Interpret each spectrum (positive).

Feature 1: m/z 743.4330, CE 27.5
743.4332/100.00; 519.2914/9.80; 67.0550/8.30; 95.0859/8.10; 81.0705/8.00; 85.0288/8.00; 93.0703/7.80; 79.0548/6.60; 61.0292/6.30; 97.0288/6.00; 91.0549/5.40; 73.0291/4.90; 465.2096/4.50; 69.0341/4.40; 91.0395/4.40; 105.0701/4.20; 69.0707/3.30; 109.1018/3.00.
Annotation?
Low-mass fragments fit 105.0701 C8H9+, 97.0288 C5H5O2+, 95.0859 C7H11+, 93.0703 C7H9+, 91.0395 C3H7O3+, 85.0288 C4H5O2+, 69.0341 C4H5O+. Formula: undetermined. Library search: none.

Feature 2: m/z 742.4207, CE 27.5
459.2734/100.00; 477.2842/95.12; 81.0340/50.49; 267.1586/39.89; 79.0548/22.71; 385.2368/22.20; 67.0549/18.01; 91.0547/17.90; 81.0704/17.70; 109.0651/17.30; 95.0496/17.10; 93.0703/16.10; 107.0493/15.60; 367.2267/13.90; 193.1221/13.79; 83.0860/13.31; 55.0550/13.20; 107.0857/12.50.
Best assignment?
Low-mass fragments fit 109.0651 C7H9O+, 107.0857 C8H11+, 107.0493 C7H7O+, 95.0496 C6H7O+, 93.0703 C7H9+, 91.0547 C7H7+, 83.0860 C6H11+, 81.0704 C6H9+, 81.0340 C5H5O+. Often a marker: 91.0547 (benzyl or tropylium); isomers are possible. Formula: undetermined. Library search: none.

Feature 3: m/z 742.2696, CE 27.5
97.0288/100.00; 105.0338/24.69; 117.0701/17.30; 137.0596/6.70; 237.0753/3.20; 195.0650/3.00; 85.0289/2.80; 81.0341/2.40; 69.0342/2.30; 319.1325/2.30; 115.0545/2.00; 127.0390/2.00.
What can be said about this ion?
Low-mass fragments fit 117.0701 C9H9+, 97.0288 C5H5O2+. Formula: undetermined. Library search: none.

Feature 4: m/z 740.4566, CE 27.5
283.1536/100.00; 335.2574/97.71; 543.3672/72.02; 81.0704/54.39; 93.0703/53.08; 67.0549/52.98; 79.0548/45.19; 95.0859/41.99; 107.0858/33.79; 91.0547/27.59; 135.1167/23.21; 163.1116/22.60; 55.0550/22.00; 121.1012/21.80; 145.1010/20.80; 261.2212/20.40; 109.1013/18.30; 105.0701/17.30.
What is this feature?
Ion formula probably C39H66NO12+.
Peak assignments: 543.3672 C33H51O6+ (C6H15NO6 lost) | 335.2574 C21H35O3+ | 283.1536 C15H23O5+ | 261.2212 C18H29O+ | 163.1116 C11H15O+ | 145.1010 C11H13+ | 135.1167 C10H15+ | 121.1012 C9H13+ | 109.1013 C8H13+ | 107.0858 C8H11+ | 105.0701 C8H9+ | 95.0859 C7H11+ | 93.0703 C7H9+ | 91.0547 C7H7+ | 81.0704 C6H9+ | 79.0548 C6H7+ | 67.0549 C5H7+ | 55.0550 C4H7+

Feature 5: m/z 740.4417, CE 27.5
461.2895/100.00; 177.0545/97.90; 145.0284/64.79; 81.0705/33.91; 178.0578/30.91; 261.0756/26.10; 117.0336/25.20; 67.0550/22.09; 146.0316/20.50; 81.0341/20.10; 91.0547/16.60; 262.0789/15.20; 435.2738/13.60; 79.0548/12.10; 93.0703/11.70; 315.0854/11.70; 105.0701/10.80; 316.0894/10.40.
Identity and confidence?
Low-mass fragments fit 105.0701 C8H9+, 93.0703 C7H9+, 91.0547 C7H7+. Often a marker: 91.0547 (benzyl or tropylium); isomers are possible. Formula: undetermined. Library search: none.

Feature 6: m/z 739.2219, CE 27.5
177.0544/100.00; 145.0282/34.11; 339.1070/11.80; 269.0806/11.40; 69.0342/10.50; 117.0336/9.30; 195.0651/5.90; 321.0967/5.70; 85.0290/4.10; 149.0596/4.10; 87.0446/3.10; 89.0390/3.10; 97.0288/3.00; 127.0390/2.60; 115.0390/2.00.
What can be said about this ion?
Ion formula probably C37H39O16+.
Peak assignments: 339.1070 C16H19O8+ | 321.0967 C16H17O7+ | 269.0806 C16H13O4+ | 195.0651 C10H11O4+ | 177.0544 C10H9O3+ | 149.0596 C9H9O2+ | 145.0282 C9H5O2+ | 117.0336 C8H5O+ | 85.0290 C4H5O2+ | 69.0342 C4H5O+

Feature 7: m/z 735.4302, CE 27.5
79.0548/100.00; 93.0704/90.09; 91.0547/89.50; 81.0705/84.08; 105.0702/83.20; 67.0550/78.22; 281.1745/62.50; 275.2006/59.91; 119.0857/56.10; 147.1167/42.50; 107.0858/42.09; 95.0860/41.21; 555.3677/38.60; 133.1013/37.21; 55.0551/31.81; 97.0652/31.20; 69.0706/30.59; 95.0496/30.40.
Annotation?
Precursor loses C6H12O6 to 555.3677. Low-mass fragments fit 147.1167 C11H15+, 133.1013 C10H13+, 119.0857 C9H11+, 107.0858 C8H11+, 105.0702 C8H9+, 97.0652 C6H9O+, 95.0860 C7H11+, 95.0496 C6H7O+, 93.0704 C7H9+, 91.0547 C7H7+. Often a marker: 91.0547 (benzyl or tropylium); isomers are possible. Formula: undetermined. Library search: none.

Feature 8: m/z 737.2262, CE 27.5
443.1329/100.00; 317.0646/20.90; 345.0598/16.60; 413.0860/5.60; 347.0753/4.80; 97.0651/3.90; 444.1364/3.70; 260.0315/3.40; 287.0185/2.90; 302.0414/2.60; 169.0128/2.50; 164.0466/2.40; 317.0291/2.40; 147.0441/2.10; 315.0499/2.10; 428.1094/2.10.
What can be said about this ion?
Candidate ion formulas, none certain: C34H41O18+ 0.56; C32H42NaO18+ 0.21. If right, neutral C34H40O18, [M+H]+. Assuming C34H41O18+: main product ions: 443.1329 C23H23O9+, 413.0860 C21H17O9+, 347.0753 C17H15O8+, 345.0598 C17H13O8+, 317.0646 C16H13O7+. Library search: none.

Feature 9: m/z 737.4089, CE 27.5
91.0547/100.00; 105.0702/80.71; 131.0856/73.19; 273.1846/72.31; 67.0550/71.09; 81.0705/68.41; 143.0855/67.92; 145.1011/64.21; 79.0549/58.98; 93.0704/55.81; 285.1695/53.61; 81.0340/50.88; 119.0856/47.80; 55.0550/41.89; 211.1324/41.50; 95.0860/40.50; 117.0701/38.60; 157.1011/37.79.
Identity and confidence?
Low-mass fragments fit 157.1011 C12H13+, 145.1011 C11H13+, 143.0855 C11H11+, 131.0856 C10H11+, 119.0856 C9H11+, 117.0701 C9H9+, 105.0702 C8H9+, 95.0860 C7H11+, 93.0704 C7H9+, 91.0547 C7H7+, 81.0340 C5H5O+. Often a marker: 91.0547 (benzyl or tropylium); isomers are possible. Candidate ion formulas, none certain: C39H61O13+ 0.38. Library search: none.

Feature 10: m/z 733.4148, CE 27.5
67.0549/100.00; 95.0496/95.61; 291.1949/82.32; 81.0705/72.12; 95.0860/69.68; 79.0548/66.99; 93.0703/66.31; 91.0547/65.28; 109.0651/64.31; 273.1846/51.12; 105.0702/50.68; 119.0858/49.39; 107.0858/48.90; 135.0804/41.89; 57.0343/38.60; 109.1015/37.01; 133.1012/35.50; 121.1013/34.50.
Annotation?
Low-mass fragments fit 135.0804 C9H11O+, 133.1012 C10H13+, 121.1013 C9H13+, 119.0858 C9H11+, 109.1015 C8H13+, 109.0651 C7H9O+, 107.0858 C8H11+, 105.0702 C8H9+, 95.0860 C7H11+, 95.0496 C6H7O+, 93.0703 C7H9+, 91.0547 C7H7+. Often a marker: 91.0547 (benzyl or tropylium); isomers are possible. Formula: undetermined. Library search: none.

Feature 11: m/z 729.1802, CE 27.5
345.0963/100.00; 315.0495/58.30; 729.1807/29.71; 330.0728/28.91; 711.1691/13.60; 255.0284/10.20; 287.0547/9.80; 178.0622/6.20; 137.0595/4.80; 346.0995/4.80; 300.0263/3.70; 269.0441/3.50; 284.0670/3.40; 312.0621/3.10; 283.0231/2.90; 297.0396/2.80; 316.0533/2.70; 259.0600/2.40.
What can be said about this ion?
Precursor loses H2O to 711.1691. Candidate ion formulas, none certain: C38H33O15+ 0.86. If right, neutral C38H32O15, [M+H]+. Assuming C38H33O15+: fragment formulas: 711.1691 C38H31O14+, 345.0963 C18H17O7+, 315.0495 C16H11O7+, 287.0547 C15H11O6+, 137.0595 C8H9O2+. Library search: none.

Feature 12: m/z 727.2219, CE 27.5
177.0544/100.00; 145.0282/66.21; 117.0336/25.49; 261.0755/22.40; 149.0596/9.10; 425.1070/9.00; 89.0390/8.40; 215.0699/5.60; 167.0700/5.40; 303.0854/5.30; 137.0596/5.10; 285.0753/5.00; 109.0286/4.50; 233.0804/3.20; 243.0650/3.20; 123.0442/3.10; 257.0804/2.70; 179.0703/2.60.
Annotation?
Ion C36H39O16+, likely [M+H]+ of C36H38O16; structure open.
Peak assignments: 425.1070 C19H21O11+ | 303.0854 C16H15O6+ | 285.0753 C16H13O5+ | 261.0755 C14H13O5+ | 215.0699 C13H11O3+ | 177.0544 C10H9O3+ | 167.0700 C9H11O3+ | 149.0596 C9H9O2+ | 145.0282 C9H5O2+ | 137.0596 C8H9O2+ | 117.0336 C8H5O+ | 109.0286 C6H5O2+ | 89.0390 C7H5+

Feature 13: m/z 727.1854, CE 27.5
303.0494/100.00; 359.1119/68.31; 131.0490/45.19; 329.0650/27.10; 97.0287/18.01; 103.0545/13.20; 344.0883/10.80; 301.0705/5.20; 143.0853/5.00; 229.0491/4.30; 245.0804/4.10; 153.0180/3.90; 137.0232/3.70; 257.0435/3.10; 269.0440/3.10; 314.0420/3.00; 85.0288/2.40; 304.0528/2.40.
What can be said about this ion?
Ion formula probably C35H35O17+. Likely class: Flavonoids.
Peak assignments: 359.1119 C19H19O7+ | 344.0883 C18H16O7+• | 329.0650 C17H13O7+ | 303.0494 C15H11O7+ | 301.0705 C16H13O6+ | 245.0804 C14H13O4+ | 229.0491 C13H9O4+ | 143.0853 C11H11+ | 131.0490 C9H7O+ | 103.0545 C8H7+ | 97.0287 C5H5O2+

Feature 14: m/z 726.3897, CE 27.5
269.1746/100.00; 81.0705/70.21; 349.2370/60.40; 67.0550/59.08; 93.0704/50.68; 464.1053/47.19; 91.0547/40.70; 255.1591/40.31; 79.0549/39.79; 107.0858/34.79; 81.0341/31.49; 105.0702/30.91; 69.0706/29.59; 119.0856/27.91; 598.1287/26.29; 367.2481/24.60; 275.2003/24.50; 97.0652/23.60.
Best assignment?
Low-mass fragments fit 119.0856 C9H11+, 107.0858 C8H11+, 105.0702 C8H9+, 97.0652 C6H9O+, 93.0704 C7H9+, 91.0547 C7H7+. Often a marker: 91.0547 (benzyl or tropylium); isomers are possible. Formula: undetermined. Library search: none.

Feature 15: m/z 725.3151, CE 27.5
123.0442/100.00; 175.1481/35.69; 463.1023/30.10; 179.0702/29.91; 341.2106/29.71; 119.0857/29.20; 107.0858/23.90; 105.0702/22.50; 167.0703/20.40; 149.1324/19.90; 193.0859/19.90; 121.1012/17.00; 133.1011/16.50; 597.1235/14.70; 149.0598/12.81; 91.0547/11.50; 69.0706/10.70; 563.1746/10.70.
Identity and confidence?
Low-mass fragments fit 167.0703 C9H11O3+, 149.1324 C11H17+, 133.1011 C10H13+, 123.0442 C7H7O2+, 121.1012 C9H13+, 119.0857 C9H11+, 107.0858 C8H11+, 105.0702 C8H9+, 91.0547 C7H7+. Candidate ion formulas, none certain: C39H49O13+ 0.47. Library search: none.

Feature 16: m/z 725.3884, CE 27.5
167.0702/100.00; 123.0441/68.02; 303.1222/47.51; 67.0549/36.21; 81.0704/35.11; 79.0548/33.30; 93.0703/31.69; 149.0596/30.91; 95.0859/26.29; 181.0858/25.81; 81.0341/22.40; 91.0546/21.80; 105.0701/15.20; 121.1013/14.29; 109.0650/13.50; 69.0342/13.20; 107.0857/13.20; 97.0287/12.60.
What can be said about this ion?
Candidate ion formulas, none certain: C41H57O11+ 0.62. If right, neutral C41H56O11, [M+H]+. Assuming C41H57O11+: main product ions: 303.1222 C17H19O5+, 181.0858 C10H13O3+, 167.0702 C9H11O3+, 149.0596 C9H9O2+, 123.0441 C7H7O2+, 121.1013 C9H13+, 109.0650 C7H9O+, 107.0857 C8H11+, 105.0701 C8H9+, 97.0287 C5H5O2+, 95.0859 C7H11+, 93.0703 C7H9+, 91.0546 C7H7+, 81.0704 C6H9+, 81.0341 C5H5O+, 79.0548 C6H7+, 69.0342 C4H5O+, 67.0549 C5H7+. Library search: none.

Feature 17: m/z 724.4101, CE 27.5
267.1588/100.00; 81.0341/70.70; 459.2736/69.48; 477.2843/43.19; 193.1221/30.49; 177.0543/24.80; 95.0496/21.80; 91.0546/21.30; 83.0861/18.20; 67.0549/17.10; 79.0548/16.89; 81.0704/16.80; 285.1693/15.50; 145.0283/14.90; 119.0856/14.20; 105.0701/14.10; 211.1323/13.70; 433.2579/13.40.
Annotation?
Low-mass fragments fit 119.0856 C9H11+, 105.0701 C8H9+, 95.0496 C6H7O+, 91.0546 C7H7+, 83.0861 C6H11+, 81.0704 C6H9+, 81.0341 C5H5O+, 79.0548 C6H7+. Often a marker: 91.0546 (benzyl or tropylium); isomers are possible. Formula: undetermined. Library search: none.

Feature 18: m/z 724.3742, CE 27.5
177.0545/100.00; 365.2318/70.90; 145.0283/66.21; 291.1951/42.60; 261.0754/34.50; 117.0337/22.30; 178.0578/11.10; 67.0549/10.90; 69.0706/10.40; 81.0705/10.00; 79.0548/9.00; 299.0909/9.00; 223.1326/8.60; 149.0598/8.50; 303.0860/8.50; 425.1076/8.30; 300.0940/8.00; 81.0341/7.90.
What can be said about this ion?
Formula: undetermined. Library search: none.

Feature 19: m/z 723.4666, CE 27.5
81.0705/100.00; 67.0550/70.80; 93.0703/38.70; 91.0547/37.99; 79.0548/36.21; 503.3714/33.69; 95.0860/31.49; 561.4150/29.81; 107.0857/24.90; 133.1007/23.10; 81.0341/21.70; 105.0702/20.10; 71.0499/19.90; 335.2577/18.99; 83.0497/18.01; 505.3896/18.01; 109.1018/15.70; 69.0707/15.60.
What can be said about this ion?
Ion formula probably C40H67O11+.
Peak assignments: 561.4150 C34H57O6+ (C6H10O5 lost) | 505.3896 C31H53O5+ | 503.3714 C31H51O5+ | 335.2577 C21H35O3+ | 133.1007 C10H13+ | 109.1018 C8H13+ | 107.0857 C8H11+ | 105.0702 C8H9+ | 95.0860 C7H11+ | 93.0703 C7H9+ | 91.0547 C7H7+ | 83.0497 C5H7O+ | 81.0705 C6H9+ | 81.0341 C5H5O+ | 79.0548 C6H7+ | 71.0499 C4H7O+ | 69.0707 C5H9+ | 67.0550 C5H7+

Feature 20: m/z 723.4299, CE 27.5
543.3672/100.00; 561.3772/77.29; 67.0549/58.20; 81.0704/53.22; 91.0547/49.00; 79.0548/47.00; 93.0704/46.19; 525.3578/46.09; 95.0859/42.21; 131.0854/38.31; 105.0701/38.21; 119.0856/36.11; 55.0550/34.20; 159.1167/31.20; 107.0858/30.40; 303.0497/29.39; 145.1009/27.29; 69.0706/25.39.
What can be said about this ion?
Precursor loses C6H10O5 to 561.3772, C6H12O6 to 543.3672. Low-mass fragments fit 159.1167 C12H15+, 145.1009 C11H13+, 131.0854 C10H11+, 119.0856 C9H11+, 107.0858 C8H11+, 105.0701 C8H9+, 95.0859 C7H11+, 93.0704 C7H9+, 91.0547 C7H7+, 81.0704 C6H9+. Often a marker: 91.0547 (benzyl or tropylium); isomers are possible. Formula: undetermined. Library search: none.

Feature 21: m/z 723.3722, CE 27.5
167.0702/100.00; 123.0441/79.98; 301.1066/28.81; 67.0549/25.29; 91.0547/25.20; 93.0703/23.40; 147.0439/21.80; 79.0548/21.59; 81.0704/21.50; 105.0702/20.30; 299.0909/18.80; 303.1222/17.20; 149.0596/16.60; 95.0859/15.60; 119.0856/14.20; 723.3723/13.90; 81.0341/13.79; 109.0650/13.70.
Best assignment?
Low-mass fragments fit 123.0441 C7H7O2+, 119.0856 C9H11+, 109.0650 C7H9O+, 105.0702 C8H9+, 95.0859 C7H11+, 93.0703 C7H9+, 91.0547 C7H7+, 81.0704 C6H9+. Often a marker: 91.0547 (benzyl or tropylium); isomers are possible. Formula: undetermined. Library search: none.

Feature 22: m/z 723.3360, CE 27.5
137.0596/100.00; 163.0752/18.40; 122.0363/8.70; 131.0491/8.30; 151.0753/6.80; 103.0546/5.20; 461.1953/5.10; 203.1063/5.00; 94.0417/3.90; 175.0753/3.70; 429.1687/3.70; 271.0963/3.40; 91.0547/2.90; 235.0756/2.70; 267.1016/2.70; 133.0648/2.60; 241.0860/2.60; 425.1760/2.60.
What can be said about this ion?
Tentatively COc1cc(CC(CO)C(CO)Cc2cc(OC)c(O)c(-c3cc(CC(CO)C(CO)Cc4ccc(O)c(OC)c4)cc(OC)c3O)c2)ccc1O or a related isomer (C40H50O12, [M+H]+).
Structure candidates for C40H50O12 [M+H]+, most likely first: COc1cc(CC(CO)C(CO)Cc2cc(OC)c(O)c(-c3cc(CC(CO)C(CO)Cc4ccc(O)c(OC)c4)cc(OC)c3O)c2)ccc1O (32%) | COc1cc(CC(CO)C(COOCC(Cc2ccc(O)c(OC)c2)C(CO)Cc2ccc(O)c(OC)c2)Cc2ccc(O)c(OC)c2)ccc1O (7%) | none of these (61%)
Peak assignments: 461.1953 C28H29O6+ | 203.1063 C13H15O2+ | 163.0752 C10H11O2+ | 151.0753 C9H11O2+ | 137.0596 C8H9O2+ | 131.0491 C9H7O+ | 103.0546 C8H7+

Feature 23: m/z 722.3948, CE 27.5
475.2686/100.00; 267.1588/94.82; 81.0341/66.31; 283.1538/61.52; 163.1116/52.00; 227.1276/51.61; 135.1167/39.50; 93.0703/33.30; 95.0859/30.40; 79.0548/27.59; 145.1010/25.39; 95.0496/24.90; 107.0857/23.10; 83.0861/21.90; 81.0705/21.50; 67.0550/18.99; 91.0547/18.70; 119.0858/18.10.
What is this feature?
Ion formula probably C34H60NO15+.
Peak assignments: 283.1538 C15H23O5+ | 267.1588 C15H23O4+ | 227.1276 C12H19O4+ | 163.1116 C11H15O+ | 145.1010 C11H13+ | 135.1167 C10H15+ | 119.0858 C9H11+ | 107.0857 C8H11+ | 95.0859 C7H11+ | 95.0496 C6H7O+ | 93.0703 C7H9+ | 91.0547 C7H7+ | 83.0861 C6H11+ | 81.0705 C6H9+ | 81.0341 C5H5O+ | 79.0548 C6H7+ | 67.0550 C5H7+

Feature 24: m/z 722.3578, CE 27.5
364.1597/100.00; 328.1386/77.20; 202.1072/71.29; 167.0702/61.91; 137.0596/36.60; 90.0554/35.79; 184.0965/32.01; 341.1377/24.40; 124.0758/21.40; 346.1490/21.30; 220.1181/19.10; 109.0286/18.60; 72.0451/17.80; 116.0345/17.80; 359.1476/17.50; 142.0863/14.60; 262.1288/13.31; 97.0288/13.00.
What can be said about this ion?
Candidate ion formulas, none certain: C33H56NO16+ 0.79. Assuming C33H56NO16+: assigned ions: 364.1597 C15H26NO9+, 359.1476 C20H23O6+, 346.1490 C15H24NO8+, 341.1377 C20H21O5+, 328.1386 C15H22NO7+, 262.1288 C11H20NO6+, 220.1181 C9H18NO5+, 202.1072 C9H16NO4+, 184.0965 C9H14NO3+, 167.0702 C9H11O3+, 137.0596 C8H9O2+, 109.0286 C6H5O2+, 97.0288 C5H5O2+. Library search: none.

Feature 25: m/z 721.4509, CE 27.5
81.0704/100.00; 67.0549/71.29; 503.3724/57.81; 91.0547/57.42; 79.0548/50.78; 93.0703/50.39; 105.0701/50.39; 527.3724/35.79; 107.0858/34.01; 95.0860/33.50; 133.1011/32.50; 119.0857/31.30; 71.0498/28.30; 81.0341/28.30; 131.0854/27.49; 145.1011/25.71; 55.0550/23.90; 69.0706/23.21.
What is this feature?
Ion formula probably C40H65O11+.
Peak assignments: 527.3724 C33H51O5+ (C7H14O6 lost) | 503.3724 C31H51O5+ | 145.1011 C11H13+ | 133.1011 C10H13+ | 131.0854 C10H11+ | 119.0857 C9H11+ | 107.0858 C8H11+ | 105.0701 C8H9+ | 95.0860 C7H11+ | 93.0703 C7H9+ | 91.0547 C7H7+ | 81.0704 C6H9+ | 81.0341 C5H5O+ | 79.0548 C6H7+ | 71.0498 C4H7O+ | 69.0706 C5H9+ | 67.0549 C5H7+ | 55.0550 C4H7+
